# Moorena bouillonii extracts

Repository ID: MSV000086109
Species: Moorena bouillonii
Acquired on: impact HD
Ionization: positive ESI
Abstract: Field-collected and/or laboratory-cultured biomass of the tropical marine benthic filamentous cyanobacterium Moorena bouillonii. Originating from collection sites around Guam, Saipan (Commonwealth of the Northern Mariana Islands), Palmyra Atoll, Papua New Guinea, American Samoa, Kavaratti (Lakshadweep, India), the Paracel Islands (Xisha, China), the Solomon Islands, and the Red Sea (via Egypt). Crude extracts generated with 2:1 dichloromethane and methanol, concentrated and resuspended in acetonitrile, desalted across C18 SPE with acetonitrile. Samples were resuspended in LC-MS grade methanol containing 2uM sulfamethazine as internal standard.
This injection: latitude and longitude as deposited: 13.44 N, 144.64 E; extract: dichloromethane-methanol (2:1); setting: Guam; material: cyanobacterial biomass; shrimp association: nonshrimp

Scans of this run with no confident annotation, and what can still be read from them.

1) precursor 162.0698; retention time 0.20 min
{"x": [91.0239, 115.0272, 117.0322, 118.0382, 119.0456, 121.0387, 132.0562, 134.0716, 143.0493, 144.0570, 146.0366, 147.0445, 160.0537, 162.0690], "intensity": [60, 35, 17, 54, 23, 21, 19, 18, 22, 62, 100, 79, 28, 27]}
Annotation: Unknown.

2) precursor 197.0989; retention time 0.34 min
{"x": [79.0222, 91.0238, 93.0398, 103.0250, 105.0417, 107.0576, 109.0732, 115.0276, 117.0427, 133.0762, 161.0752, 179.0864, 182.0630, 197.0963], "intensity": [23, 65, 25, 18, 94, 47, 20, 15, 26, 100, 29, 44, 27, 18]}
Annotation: No confident match or formula.

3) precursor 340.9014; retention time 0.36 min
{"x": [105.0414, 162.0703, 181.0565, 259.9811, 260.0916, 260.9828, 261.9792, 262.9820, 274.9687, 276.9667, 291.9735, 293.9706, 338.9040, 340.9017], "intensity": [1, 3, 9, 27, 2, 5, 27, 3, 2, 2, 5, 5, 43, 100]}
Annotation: Reads as inorganic or metal-containing ion. Confidence 0.80.

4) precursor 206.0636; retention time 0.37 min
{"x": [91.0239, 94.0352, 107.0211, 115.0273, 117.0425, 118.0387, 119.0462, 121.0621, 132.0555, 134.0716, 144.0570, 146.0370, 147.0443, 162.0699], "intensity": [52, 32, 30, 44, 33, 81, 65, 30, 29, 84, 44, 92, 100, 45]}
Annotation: Low-mass fragments fit 134.0716 C7H8N3+, 132.0555 C7H6N3+.

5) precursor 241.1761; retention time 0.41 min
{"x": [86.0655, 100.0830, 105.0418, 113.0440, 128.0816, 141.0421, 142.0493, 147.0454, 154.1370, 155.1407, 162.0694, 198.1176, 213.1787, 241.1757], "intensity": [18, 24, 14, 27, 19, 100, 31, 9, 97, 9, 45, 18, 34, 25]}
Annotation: Low-mass fragments fit 128.0816 C5H10N3O+.

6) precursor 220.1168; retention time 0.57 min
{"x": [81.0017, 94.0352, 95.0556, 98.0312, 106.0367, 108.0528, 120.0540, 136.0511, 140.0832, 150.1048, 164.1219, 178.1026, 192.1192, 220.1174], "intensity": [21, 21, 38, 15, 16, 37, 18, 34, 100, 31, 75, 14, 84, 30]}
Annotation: Unknown.

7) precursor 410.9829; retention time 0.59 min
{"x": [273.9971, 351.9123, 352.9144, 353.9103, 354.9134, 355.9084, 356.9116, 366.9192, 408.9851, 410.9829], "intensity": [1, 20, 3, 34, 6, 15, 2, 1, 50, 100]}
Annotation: Reads as inorganic or metal-containing ion. Confidence 0.80.

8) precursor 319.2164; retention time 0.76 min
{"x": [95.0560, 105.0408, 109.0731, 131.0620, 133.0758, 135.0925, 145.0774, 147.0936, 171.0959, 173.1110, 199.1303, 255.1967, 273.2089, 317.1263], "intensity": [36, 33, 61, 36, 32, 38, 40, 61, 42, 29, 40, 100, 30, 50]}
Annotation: Low-mass fragments fit 133.0758 C8H9N2+.

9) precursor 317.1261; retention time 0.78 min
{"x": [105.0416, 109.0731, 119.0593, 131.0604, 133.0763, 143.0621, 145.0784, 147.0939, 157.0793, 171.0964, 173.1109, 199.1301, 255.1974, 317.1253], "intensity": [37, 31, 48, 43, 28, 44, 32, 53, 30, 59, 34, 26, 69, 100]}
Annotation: Low-mass fragments fit 133.0763 C8H9N2+, 131.0604 C8H7N2+.

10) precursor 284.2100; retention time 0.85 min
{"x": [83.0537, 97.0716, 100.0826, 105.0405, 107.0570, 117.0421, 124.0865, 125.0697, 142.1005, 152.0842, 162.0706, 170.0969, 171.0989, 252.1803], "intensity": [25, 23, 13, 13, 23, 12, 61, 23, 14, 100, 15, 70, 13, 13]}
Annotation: Low-mass fragments fit 124.0865 C6H10N3+.

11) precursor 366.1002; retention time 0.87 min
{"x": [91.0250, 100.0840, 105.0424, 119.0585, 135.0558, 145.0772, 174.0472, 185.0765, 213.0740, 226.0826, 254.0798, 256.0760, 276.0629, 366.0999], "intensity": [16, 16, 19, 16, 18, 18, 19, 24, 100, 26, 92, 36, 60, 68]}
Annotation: Not annotated.

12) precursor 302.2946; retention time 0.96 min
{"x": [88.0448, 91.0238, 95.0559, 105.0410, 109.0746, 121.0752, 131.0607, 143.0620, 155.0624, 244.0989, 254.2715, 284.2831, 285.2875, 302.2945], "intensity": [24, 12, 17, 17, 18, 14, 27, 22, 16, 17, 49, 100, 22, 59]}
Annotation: Losses from the precursor: H2O to 284.2831.

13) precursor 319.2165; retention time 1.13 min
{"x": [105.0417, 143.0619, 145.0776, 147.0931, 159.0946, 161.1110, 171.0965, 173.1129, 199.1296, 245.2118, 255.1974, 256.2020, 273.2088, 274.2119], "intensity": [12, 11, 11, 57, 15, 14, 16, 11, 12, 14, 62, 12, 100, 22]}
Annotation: No annotation.

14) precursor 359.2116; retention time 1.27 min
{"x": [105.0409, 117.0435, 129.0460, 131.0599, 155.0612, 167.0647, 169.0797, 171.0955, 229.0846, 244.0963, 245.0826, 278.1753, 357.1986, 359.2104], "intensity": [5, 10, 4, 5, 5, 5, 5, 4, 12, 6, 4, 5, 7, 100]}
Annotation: Low-mass fragments fit 131.0599 C8H7N2+.

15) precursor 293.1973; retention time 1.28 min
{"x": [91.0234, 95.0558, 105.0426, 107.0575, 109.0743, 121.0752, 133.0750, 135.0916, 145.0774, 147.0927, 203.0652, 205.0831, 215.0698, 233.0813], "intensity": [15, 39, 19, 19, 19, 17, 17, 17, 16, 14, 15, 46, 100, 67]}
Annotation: Low-mass fragments fit 135.0916 C8H11N2+.

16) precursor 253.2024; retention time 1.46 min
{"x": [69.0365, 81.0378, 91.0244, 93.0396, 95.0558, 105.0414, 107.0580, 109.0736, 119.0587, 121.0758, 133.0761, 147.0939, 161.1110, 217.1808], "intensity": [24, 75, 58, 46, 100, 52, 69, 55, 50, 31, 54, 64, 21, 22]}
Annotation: Losses from the precursor: 2 H2O to 217.1808. Low-mass fragments fit 121.0758 C7H9N2+.

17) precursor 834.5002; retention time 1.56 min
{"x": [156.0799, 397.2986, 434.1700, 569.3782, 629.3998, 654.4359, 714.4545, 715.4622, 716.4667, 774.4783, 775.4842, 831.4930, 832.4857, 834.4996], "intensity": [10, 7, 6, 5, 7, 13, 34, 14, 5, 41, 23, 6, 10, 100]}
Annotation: Losses from the precursor: C2H4O2 to 774.4783, C6H12O6 to 654.4359.

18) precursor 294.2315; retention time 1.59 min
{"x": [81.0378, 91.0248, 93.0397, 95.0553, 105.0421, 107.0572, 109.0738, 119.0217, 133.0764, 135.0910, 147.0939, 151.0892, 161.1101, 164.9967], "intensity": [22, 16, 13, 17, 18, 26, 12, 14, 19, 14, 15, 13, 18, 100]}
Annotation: Not annotated.

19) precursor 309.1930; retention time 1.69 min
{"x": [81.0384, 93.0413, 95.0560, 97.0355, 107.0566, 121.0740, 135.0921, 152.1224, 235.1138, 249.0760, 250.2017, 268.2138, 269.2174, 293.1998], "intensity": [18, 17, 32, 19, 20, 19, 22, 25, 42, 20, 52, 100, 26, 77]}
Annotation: Low-mass fragments fit 135.0921 C8H11N2+.

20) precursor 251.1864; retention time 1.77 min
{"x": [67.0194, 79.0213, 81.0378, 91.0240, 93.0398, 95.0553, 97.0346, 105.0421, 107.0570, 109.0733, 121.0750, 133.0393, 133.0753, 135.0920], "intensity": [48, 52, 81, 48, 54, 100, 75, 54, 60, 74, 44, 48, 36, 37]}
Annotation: Low-mass fragments fit 135.0920 C8H11N2+.

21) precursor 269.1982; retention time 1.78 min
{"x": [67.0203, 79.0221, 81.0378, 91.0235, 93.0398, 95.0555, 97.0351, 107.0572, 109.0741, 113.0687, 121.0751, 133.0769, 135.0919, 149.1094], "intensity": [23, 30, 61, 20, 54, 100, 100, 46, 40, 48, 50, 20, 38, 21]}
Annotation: Low-mass fragments fit 135.0919 C8H11N2+.

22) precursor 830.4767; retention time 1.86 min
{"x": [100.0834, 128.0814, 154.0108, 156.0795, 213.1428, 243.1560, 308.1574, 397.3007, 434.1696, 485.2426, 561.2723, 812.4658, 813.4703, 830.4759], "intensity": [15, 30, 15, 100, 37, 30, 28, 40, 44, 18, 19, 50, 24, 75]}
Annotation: Losses from the precursor: H2O to 812.4658. Low-mass fragments fit 128.0814 C5H10N3O+.

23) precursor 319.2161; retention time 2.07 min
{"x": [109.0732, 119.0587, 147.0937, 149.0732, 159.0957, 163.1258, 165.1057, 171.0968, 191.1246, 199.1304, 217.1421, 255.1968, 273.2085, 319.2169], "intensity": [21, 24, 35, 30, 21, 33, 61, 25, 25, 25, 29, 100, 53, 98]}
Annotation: Not annotated.

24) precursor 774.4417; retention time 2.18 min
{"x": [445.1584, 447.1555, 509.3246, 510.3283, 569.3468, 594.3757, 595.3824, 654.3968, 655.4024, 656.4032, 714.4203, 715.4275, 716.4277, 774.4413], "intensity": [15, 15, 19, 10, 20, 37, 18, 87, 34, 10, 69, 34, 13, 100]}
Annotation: Losses from the precursor: C2H4O2 to 714.4203, C6H12O6 to 594.3757.

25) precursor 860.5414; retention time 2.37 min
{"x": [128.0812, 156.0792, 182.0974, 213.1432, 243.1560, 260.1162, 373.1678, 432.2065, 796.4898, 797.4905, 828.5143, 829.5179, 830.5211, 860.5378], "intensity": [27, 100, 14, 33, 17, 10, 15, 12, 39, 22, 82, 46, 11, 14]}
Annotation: Losses from the precursor: CH4O to 828.5143. Low-mass fragments fit 128.0812 C5H10N3O+.

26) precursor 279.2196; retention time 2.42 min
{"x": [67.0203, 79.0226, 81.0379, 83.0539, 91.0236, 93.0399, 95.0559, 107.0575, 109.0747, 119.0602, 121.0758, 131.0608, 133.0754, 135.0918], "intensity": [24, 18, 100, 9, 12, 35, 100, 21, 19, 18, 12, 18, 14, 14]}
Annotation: Low-mass fragments fit 135.0918 C8H11N2+, 121.0758 C7H9N2+, 119.0602 C7H7N2+.

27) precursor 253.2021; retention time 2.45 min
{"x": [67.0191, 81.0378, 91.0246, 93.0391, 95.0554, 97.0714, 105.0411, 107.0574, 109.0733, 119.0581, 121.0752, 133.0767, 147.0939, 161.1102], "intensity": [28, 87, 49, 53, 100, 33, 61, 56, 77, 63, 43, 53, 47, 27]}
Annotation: Unassigned.

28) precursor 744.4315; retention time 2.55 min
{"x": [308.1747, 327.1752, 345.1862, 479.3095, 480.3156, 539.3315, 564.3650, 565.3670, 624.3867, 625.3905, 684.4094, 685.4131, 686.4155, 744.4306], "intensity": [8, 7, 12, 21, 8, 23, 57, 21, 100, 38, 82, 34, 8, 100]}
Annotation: Losses from the precursor: C2H4O2 to 684.4094, C6H12O6 to 564.3650.

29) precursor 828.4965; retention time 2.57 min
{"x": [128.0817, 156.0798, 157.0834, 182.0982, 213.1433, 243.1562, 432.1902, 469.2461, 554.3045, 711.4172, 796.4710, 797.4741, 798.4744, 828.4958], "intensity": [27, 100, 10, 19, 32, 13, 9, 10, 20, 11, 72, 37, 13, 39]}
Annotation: Losses from the precursor: CH4O to 796.4710. Low-mass fragments fit 128.0817 C5H10N3O+.
